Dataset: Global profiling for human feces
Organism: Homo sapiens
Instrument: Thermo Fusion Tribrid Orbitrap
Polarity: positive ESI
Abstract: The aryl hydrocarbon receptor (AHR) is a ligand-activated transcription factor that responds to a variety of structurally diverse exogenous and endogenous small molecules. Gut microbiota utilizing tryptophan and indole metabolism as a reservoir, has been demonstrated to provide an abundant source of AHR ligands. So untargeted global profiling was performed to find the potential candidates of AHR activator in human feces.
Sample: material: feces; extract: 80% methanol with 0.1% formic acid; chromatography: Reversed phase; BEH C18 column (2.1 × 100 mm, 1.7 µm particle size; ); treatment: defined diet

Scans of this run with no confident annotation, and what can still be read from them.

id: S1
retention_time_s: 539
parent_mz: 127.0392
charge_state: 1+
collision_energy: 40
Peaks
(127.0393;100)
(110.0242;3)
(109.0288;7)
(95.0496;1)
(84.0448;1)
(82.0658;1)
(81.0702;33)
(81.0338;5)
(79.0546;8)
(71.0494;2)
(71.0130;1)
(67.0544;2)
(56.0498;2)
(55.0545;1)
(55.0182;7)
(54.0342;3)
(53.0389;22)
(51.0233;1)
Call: Composition C6H7O3+; not identified further. Class: Pyrans.
Fragment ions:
127.0393 = C6H7O3+ precursor
109.0288 = C6H5O2+
81.0338 = C5H5O+
71.0494 = C4H7O+
55.0182 = C3H3O+
53.0389 = C4H5+
51.0233 = C4H3+

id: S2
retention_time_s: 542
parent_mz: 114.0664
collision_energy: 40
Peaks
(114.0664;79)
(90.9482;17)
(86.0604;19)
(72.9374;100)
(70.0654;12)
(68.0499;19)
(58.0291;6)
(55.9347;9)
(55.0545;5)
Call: Best ion formula, uncertain: C4H8N3O+. The spectrum may be mixed.

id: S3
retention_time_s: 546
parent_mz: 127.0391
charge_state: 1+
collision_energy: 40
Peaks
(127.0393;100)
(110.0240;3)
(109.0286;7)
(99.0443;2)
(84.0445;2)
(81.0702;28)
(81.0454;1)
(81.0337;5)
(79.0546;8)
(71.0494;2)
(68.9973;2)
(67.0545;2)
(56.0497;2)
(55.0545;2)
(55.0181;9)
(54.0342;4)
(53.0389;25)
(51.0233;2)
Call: Composition C6H7O3+; not identified further. Class: Pyrans.
Fragment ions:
127.0393 = C6H7O3+ precursor
109.0286 = C6H5O2+
99.0443 = C5H7O2+
81.0337 = C5H5O+
71.0494 = C4H7O+
68.9973 = C3HO2+
55.0545 = C4H7+
55.0181 = C3H3O+
53.0389 = C4H5+
51.0233 = C4H3+

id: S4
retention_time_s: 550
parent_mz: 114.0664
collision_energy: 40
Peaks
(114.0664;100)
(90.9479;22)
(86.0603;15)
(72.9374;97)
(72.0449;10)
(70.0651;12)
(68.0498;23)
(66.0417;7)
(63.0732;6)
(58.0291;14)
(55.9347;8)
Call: Best ion formula, uncertain: C4H8N3O+. The spectrum may be mixed.

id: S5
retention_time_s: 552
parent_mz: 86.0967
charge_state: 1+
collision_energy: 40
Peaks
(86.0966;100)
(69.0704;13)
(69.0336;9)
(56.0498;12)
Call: Likely formula C5H11N ([M+H]+, ion C5H12N+).
Fragment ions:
86.0966 = C5H12N+ precursor
69.0704 = C5H9+
56.0498 = C3H6N+
Structure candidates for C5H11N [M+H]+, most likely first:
Piperidine, C1CCNCC1 29%
Cyclopentylamine, NC1CCCC1 5%
none of these 66%

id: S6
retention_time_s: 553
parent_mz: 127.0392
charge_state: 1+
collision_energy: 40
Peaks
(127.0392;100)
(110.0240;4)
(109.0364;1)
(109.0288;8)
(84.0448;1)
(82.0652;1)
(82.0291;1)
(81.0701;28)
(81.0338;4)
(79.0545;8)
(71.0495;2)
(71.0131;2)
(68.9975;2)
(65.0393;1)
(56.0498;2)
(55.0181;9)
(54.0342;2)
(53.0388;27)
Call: Composition C6H7O3+; not identified further. Class: Pyrans.
Fragment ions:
127.0392 = C6H7O3+ precursor
109.0288 = C6H5O2+
81.0338 = C5H5O+
71.0495 = C4H7O+
71.0131 = C3H3O2+
68.9975 = C3HO2+
65.0393 = C5H5+
55.0181 = C3H3O+
53.0388 = C4H5+

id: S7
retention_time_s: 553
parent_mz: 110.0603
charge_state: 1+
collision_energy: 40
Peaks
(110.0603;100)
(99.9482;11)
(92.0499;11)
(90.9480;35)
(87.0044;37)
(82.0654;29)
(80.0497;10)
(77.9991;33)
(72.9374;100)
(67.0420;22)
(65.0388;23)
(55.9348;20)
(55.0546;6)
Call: Best ion formula, uncertain: C6H8NO+. Much of the strong signal is not assigned to this ion.

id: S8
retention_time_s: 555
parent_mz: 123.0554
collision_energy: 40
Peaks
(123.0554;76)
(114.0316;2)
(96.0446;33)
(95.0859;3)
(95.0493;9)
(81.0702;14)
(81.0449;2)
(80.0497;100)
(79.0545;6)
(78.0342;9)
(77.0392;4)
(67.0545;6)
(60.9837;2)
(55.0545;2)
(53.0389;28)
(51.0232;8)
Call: Likely Nicotinamide, NC(=O)c1cccnc1 or a close isomer (C6H6N2O, [M+H]+). Class: Pyridines and derivatives.
Fragment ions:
123.0554 = C6H7N2O+ precursor
96.0446 = C5H6NO+
80.0497 = C5H6N+
78.0342 = C5H4N+
67.0545 = C5H7+
53.0389 = C4H5+
51.0232 = C4H3+
Structure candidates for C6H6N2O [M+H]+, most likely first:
Nicotinamide, NC(=O)c1cccnc1 46%
none of these 54%

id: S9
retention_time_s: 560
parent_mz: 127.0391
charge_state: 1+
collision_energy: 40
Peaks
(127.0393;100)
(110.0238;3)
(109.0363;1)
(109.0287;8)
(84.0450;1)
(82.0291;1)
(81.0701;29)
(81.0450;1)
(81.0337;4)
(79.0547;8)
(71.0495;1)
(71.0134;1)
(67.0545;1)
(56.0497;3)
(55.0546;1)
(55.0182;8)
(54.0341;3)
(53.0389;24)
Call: Composition C6H7O3+; not identified further. Class: Pyrans.
Fragment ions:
127.0393 = C6H7O3+ precursor
109.0287 = C6H5O2+
81.0337 = C5H5O+
71.0495 = C4H7O+
71.0134 = C3H3O2+
55.0546 = C4H7+
55.0182 = C3H3O+
53.0389 = C4H5+

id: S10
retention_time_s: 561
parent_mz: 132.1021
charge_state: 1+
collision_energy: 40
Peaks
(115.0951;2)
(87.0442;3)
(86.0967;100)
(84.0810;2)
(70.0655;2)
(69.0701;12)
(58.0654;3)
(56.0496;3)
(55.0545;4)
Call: [M+H]+ of C6H13NO2; a weak lead is Isoleucine, CCC(C)C(N)C(=O)O or something close to it. Class: Carboxylic acids and derivatives.
Fragment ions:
86.0967 = C5H12N+
69.0701 = C5H9+
55.0545 = C4H7+
Structure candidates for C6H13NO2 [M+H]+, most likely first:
Isoleucine, CCC(C)C(N)C(=O)O 36%
none of these 64%

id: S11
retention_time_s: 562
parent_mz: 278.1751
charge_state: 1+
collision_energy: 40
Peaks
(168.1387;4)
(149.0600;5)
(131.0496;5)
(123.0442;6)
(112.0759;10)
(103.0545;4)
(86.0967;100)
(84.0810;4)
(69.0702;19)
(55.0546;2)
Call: [M+H]+ of C16H23NO3, probably O=C(CCCCc1ccc(O)c(O)c1)N1CCCCC1. Class: Piperidines.
Fragment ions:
168.1387 = C10H18NO+ (piece *CCCCC(=O)N1CCCCC1)
149.0600 = C9H9O2+
131.0496 = C9H7O+
123.0442 = C7H7O2+ (piece *Cc1ccc(O)c(O)c1)
112.0759 = C6H10NO+ (piece *C(=O)N1CCCCC1)
86.0967 = C5H12N+ (piece *N1CCCCC1)
69.0702 = C5H9+
Structure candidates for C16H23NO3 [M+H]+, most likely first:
O=C(CCCCc1ccc(O)c(O)c1)N1CCCCC1 78%
none of these 22%

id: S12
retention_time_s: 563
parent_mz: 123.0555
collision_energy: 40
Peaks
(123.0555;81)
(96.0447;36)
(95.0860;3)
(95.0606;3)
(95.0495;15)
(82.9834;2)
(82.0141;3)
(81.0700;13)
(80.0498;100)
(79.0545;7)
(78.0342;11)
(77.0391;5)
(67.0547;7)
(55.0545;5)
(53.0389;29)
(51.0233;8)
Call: Likely Nicotinamide, NC(=O)c1cccnc1 or a close isomer (C6H6N2O, [M+H]+). Class: Pyridines and derivatives.
Fragment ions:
123.0555 = C6H7N2O+ precursor
96.0447 = C5H6NO+
80.0498 = C5H6N+
78.0342 = C5H4N+
67.0547 = C5H7+
55.0545 = C4H7+
53.0389 = C4H5+
51.0233 = C4H3+
Structure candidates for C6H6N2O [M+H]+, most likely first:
Nicotinamide, NC(=O)c1cccnc1 46%
none of these 54%

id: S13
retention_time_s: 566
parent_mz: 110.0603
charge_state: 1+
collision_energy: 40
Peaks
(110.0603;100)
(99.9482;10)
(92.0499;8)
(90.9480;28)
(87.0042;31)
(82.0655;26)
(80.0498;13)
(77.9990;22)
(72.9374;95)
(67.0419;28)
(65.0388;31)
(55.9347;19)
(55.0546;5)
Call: Best ion formula, uncertain: C6H8NO+. Much of the strong signal is not assigned to this ion.

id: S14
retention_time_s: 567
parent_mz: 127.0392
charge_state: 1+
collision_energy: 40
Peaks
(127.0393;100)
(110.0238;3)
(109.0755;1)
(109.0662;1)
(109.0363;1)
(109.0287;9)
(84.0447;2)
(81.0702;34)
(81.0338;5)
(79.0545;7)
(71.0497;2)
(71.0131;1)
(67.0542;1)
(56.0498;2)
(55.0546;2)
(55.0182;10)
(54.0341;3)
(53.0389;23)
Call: Composition C6H7O3+; not identified further. Class: Pyrans.
Fragment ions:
127.0393 = C6H7O3+ precursor
109.0287 = C6H5O2+
81.0338 = C5H5O+
71.0497 = C4H7O+
71.0131 = C3H3O2+
55.0546 = C4H7+
55.0182 = C3H3O+
53.0389 = C4H5+

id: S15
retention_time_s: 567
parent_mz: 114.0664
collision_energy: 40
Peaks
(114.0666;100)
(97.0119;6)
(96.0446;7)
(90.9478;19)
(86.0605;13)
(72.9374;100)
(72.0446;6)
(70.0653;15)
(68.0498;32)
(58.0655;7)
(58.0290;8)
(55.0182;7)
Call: Best ion formula, uncertain: C4H8N3O+. The spectrum may be mixed.

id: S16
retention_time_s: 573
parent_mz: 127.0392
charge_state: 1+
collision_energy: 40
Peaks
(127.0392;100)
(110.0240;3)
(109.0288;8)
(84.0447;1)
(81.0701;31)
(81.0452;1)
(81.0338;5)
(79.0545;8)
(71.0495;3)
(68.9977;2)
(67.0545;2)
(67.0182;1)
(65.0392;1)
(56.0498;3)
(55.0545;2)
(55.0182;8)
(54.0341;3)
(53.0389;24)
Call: Composition C6H7O3+; not identified further. Class: Pyrans.
Fragment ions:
127.0392 = C6H7O3+ precursor
109.0288 = C6H5O2+
81.0338 = C5H5O+
71.0495 = C4H7O+
68.9977 = C3HO2+
67.0182 = C4H3O+
65.0392 = C5H5+
55.0545 = C4H7+
55.0182 = C3H3O+
53.0389 = C4H5+

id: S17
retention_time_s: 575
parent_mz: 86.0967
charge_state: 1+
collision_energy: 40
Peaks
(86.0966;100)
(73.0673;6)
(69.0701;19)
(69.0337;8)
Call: Composition C5H12N+; not identified further. A better scan would help confirm this.
Fragment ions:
86.0966 = C5H12N+ precursor
69.0701 = C5H9+

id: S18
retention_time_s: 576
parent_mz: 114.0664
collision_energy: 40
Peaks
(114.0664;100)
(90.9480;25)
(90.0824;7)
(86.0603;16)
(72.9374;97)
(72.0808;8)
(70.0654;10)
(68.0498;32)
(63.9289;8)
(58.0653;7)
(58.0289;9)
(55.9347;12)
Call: Best ion formula, uncertain: C4H8N3O+. The spectrum may be mixed.

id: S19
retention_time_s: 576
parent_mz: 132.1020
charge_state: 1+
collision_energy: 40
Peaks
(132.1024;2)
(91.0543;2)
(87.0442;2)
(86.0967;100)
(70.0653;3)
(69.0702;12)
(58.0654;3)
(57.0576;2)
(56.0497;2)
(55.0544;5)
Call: [M+H]+ of C6H13NO2; a weak lead is Isoleucine, CCC(C)C(N)C(=O)O or something close to it. Class: Carboxylic acids and derivatives.
Fragment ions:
132.1024 = C6H14NO2+ precursor
86.0967 = C5H12N+
69.0702 = C5H9+
55.0544 = C4H7+
Structure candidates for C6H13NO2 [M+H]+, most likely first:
Isoleucine, CCC(C)C(N)C(=O)O 26%
Leucine, CC(C)CC(N)C(=O)O 9%
Norleucine, CCCCC(N)C(=O)O 3%
none of these 62%

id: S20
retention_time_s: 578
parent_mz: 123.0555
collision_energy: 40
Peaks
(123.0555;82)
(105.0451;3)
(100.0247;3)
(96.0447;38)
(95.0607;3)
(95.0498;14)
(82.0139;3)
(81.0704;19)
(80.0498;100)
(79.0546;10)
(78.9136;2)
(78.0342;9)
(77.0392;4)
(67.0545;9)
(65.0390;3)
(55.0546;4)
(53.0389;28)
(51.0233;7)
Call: Likely Nicotinamide, NC(=O)c1cccnc1 or a close isomer (C6H6N2O, [M+H]+). Class: Pyridines and derivatives.
Fragment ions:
123.0555 = C6H7N2O+ precursor
96.0447 = C5H6NO+
80.0498 = C5H6N+
78.0342 = C5H4N+
67.0545 = C5H7+
53.0389 = C4H5+
51.0233 = C4H3+
Structure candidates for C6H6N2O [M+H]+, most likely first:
Nicotinamide, NC(=O)c1cccnc1 45%
none of these 55%

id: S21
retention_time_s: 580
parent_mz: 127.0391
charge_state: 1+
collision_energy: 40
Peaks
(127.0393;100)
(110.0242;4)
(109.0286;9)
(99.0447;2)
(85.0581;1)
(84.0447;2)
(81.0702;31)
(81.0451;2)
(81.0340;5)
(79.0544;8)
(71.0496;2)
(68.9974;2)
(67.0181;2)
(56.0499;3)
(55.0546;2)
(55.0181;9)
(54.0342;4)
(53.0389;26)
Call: Composition C6H7O3+; not identified further.

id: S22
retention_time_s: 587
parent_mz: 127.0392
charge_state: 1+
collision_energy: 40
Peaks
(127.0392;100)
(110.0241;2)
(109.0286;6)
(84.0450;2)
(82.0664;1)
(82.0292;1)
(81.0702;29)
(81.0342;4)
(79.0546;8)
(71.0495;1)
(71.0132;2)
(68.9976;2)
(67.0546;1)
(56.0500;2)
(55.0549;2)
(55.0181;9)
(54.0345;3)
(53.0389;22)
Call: Composition C6H7O3+; not identified further. Class: Pyrans.
Fragment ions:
127.0392 = C6H7O3+ precursor
109.0286 = C6H5O2+
81.0342 = C5H5O+
71.0495 = C4H7O+
71.0132 = C3H3O2+
68.9976 = C3HO2+
55.0549 = C4H7+
55.0181 = C3H3O+
53.0389 = C4H5+

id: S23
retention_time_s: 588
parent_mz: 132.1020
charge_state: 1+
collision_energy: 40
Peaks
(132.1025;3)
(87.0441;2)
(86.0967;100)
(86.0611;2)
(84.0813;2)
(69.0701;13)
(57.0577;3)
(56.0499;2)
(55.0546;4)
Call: [M+H]+ of C6H13NO2; a weak lead is Isoleucine, CCC(C)C(N)C(=O)O or something close to it. Class: Carboxylic acids and derivatives.
Fragment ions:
132.1025 = C6H14NO2+ precursor
86.0967 = C5H12N+
69.0701 = C5H9+
55.0546 = C4H7+
Structure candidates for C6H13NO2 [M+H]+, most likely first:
Isoleucine, CCC(C)C(N)C(=O)O 26%
Leucine, CC(C)CC(N)C(=O)O 9%
Norleucine, CCCCC(N)C(=O)O 3%
none of these 62%

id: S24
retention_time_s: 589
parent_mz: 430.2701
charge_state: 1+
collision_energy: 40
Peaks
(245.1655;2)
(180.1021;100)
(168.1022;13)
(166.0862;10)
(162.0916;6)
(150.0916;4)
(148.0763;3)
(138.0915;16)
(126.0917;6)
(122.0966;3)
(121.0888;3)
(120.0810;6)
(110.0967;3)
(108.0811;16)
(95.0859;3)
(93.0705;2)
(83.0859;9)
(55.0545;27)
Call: Likely formula C24H35N3O4 ([M+H]+, ion C24H36N3O4+).
Fragment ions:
180.1021 = C10H14NO2+
168.1022 = C9H14NO2+
166.0862 = C9H12NO2+
162.0916 = C10H12NO+
150.0916 = C9H12NO+
138.0915 = C8H12NO+
126.0917 = C7H12NO+
120.0810 = C8H10N+
108.0811 = C7H10N+
83.0859 = C6H11+
55.0545 = C4H7+

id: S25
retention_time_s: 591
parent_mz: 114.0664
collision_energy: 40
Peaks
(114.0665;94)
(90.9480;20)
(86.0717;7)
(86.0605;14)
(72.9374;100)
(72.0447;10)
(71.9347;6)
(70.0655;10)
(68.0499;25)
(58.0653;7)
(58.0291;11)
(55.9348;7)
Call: Best ion formula, uncertain: C4H8N3O+. The spectrum may be mixed.
